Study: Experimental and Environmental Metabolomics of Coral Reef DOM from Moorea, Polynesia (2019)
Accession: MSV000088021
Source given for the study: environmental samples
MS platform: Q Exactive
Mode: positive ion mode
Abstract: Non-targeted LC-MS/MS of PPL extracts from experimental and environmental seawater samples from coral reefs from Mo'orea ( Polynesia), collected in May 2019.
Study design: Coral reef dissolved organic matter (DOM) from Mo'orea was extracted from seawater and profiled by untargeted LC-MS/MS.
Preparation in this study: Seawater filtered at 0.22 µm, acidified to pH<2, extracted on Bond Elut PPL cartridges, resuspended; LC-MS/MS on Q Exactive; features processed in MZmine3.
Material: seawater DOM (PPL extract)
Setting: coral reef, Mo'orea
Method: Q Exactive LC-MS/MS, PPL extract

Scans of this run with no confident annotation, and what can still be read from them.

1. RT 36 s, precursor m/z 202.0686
82.026,2.7 | 97.008,7.2 | 112.037,14.0 <C3H7NNaO2+ loss of C3H6O3> | 113.021,13.3 <C3H6NaO3+ loss of C3H7NO2> | 130.008,7.6 | 143.032,86.2 <C4H8NaO4+ loss of C2H5NO> | 148.019,8.6 | 170.118,5.7 | 184.058,6.0 <C6H11NNaO4+ loss of H2O> | 202.069,100.0 <C6H13NNaO5+ (precursor)>
Call: Tentatively Glucosamine, NC1C(O)OC(CO)C(O)C1O (C6H13NO5, [M+Na]+). Likely class: Organooxygen compounds. Estimated probability 0.57.
Ranked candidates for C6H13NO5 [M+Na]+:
Glucosamine, NC1C(O)OC(CO)C(O)C1O (0.57)
2-amino-3,4,5,6-tetrahydroxyhexanal, NC(C=O)C(O)C(O)C(O)CO (0.10)
not listed (0.33)

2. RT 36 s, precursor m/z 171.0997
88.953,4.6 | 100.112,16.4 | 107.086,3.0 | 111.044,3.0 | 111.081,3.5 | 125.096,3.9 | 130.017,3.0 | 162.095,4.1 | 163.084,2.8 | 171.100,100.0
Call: Low-mass fragments fit 125.096 C8H13O+, 111.044 C6H7O2+, 107.086 C8H11+.

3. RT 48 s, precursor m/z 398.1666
84.045,21.1 <C4H6NO+> | 97.029,10.9 <C5H5O2+> | 98.060,9.3 <C5H8NO+> | 126.055,74.6 <C6H8NO2+> | 138.055,100.0 <C7H8NO2+> | 144.066,33.7 <C6H10NO3+> | 168.066,31.5 <C8H10NO3+> | 186.076,44.2 <C8H12NO4+> | 204.087,73.2 <C8H14NO5+> | 398.173,10.7
Call: [M+H]+ of C15H27NO11; a weak lead is COC1C(O)C(CO)OC(OC2C(O)C(CO)OC(O)C2NC(C)=O)C1O or something close to it. Likely class: Organooxygen compounds. Estimated probability 0.52.

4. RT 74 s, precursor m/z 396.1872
84.045,15.6 <C4H6NO+> | 111.044,20.9 <C6H7O2+> | 126.055,51.8 <C6H8NO2+> | 128.071,15.3 <C6H10NO2+> | 138.055,100.0 <C7H8NO2+> | 168.066,38.9 <C8H10NO3+> | 170.081,35.4 <C8H12NO3+> | 186.076,18.7 <C8H12NO4+> | 188.092,18.8 <C8H14NO4+> | 218.103,24.8 <C9H16NO5+>
Call: [M+H]+ of C16H29NO10; a weak lead is COC1OC(C)C(OC2OC(CO)C(O)C(OC)C2NC(C)=O)C(O)C1O or something close to it. Likely class: Organooxygen compounds. Estimated probability 0.50.

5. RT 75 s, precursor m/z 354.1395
75.044,100.0 <C3H7O2+> | 83.049,10.9 <C5H7O+> | 85.029,24.5 <C4H5O2+> | 111.044,12.5 <C6H7O2+> | 129.055,9.4 <C6H9O3+> | 146.081,12.7 | 147.065,8.4 <C6H11O4+> | 162.076,8.4 <C6H12NO4+> | 336.111,8.4 | 337.102,8.9
Call: Ion C13H24NO10+, likely [M+NH4]+ of C13H20O10; structure open. Estimated probability 0.89.

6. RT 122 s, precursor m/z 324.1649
85.029,34.2 <C4H5O2+> | 87.044,27.4 <C4H7O2+> | 116.071,31.9 <C5H10NO2+> | 127.039,41.6 <C6H7O3+> | 183.065,31.5 | 274.128,35.8 <C12H20NO6+ loss of CH6O2> | 292.139,100.0 <C12H22NO7+ loss of CH4O> | 306.100,42.6 | 306.139,44.9 | 307.128,81.1
Call: Best ion formula, uncertain: C13H26NO8+. Another ion of the same compound would help confirm this. Estimated probability 0.81.

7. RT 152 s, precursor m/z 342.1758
85.029,41.9 <C4H5O2+> | 87.044,58.7 <C4H7O2+> | 97.028,28.2 <C5H5O2+> | 111.044,47.6 <C6H7O2+> | 127.039,36.0 <C6H7O3+> | 139.039,100.0 <C7H7O3+> | 165.055,33.5 <C9H9O3+> | 169.050,70.1 <C8H9O4+> | 225.075,28.6 <C11H13O5+> | 239.055,31.4
Call: Ion C13H28NO9+, likely [M+NH4]+ of C13H24O9; structure open. Estimated probability 0.87.

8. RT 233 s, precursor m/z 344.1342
245.118,41.7 | 263.092,48.7 <C14H15O5+ loss of CH7NO3> | 263.128,52.3 | 281.102,50.9 <C14H17O6+ loss of CH5NO2> | 291.087,40.9 <C15H15O6+ loss of 2 H2O + NH3> | 291.123,72.4 | 309.097,91.5 <C15H17O7+ loss of H2O + NH3> | 309.134,100.0 | 327.108,56.5 <C15H19O8+ loss of NH3> | 327.144,64.6
Call: Ion formula C15H22NO8+; adduct and structure open. Estimated probability 1.00.

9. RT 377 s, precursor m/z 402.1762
307.119,99.0 <C16H19O6+ loss of C2H9NO3> | 307.155,65.2 <C17H23O5+ loss of CH5NO4> | 325.129,64.4 | 335.113,74.6 <C17H19O7+ loss of CH9NO2> | 335.150,68.6 | 339.145,72.2 | 349.166,75.8 | 353.124,85.3 <C17H21O8+ loss of CH7NO> | 367.139,87.3 <C18H23O8+ loss of H2O + NH3> | 367.177,100.0
Call: Ion C18H28NO9+, likely [M+NH4]+ of C18H24O9; structure open. Estimated probability 0.97.

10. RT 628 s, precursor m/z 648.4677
87.044,23.9 <C4H7O2+> | 89.060,100.0 | 121.065,44.8 <C8H9O+> | 133.086,92.6 | 165.091,29.6 <C10H13O2+> | 233.190,27.9 <C16H25O+> | 277.217,40.8 <C18H29O2+> | 359.207,21.8 <C18H31O7+> | 603.409,25.2 | 648.470,96.4 <C34H66NO10+ (precursor)>
Call: Ion C34H66NO10+, likely [M+NH4]+ of C34H62O10; structure open. Estimated probability 0.87.
Ranked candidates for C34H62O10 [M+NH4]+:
CCOCCOCCOCCOCCOCCOCCOCCOCCOCCOc1ccc(C(C)(C)CC(C)(C)C)cc1 (in silico) (0.19)
not listed (0.81)

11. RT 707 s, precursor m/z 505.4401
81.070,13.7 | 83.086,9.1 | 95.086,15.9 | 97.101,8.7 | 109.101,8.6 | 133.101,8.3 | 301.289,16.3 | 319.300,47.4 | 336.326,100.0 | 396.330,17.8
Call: Low-mass fragments fit 133.101 C10H13+, 109.101 C8H13+, 97.101 C7H13+, 95.086 C7H11+, 83.086 C6H11+, 81.070 C6H9+.

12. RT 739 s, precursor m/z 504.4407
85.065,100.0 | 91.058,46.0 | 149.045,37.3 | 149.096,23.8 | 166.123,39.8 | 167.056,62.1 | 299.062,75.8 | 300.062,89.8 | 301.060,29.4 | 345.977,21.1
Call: Low-mass fragments fit 166.123 C10H16NO+, 149.096 C10H13O+, 149.045 C5H9O5+, 85.065 C5H9O+.

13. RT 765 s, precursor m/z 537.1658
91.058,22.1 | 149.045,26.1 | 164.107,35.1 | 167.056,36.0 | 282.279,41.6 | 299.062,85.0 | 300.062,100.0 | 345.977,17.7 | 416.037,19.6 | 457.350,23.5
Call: Low-mass fragments fit 164.107 C10H14NO+, 149.045 C5H9O5+.

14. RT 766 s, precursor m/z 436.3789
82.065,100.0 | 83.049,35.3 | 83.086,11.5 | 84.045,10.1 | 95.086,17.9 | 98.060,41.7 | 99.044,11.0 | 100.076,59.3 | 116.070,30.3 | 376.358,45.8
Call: Precursor loses C2H4O2 to 376.358. Tentative formulas, best first: C27H50NO3+ 0.90. Top candidate: [M+H]+ of C27H49NO3. Assuming C27H50NO3+: main product ions: 376.358 C25H46NO+, 116.070 C5H10NO2+, 100.076 C5H10NO+, 99.044 C5H7O2+, 98.060 C5H8NO+, 95.086 C7H11+, 84.045 C4H6NO+, 83.086 C6H11+, 83.049 C5H7O+, 82.065 C5H8N+.

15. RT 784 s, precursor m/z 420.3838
81.070,9.5 <C6H9+> | 82.065,23.1 <C5H8N+> | 85.118,8.9 | 95.086,11.6 <C7H11+> | 100.076,100.0 <C5H10NO+> | 105.069,13.3 <C8H9+> | 119.086,12.1 <C9H11+> | 285.272,22.1 | 297.240,13.2 | 388.358,22.4 <C26H46NO+ loss of CH4O>
Call: Best ion formula, uncertain: C27H50NO2+. Estimated probability 0.82.

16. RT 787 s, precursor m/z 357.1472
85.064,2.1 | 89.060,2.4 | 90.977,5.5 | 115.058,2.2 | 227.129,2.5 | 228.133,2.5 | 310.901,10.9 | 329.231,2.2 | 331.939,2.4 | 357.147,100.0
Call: Low-mass fragments fit 89.060 C4H9O2+.

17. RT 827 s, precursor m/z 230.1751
95.086,4.0 | 112.112,10.7 <C7H14N+> | 130.123,100.0 <C7H16NO+> | 156.102,6.7 <C8H14NO2+ loss of C4H10O> | 167.107,2.8 | 174.113,28.9 <C8H16NO3+ loss of C4H8> | 195.101,5.1 | 195.138,3.7 | 213.112,5.4 | 230.174,9.5 <C12H24NO3+ (precursor)>
Call: Tentatively Icaridin, CCC(C)OC(=O)N1CCCCC1CCO (C12H23NO3, [M+H]+). Likely class: Piperidines. Estimated probability 0.70.
Ranked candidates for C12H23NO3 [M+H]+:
Icaridin, CCC(C)OC(=O)N1CCCCC1CCO (0.70)
not listed (0.30)
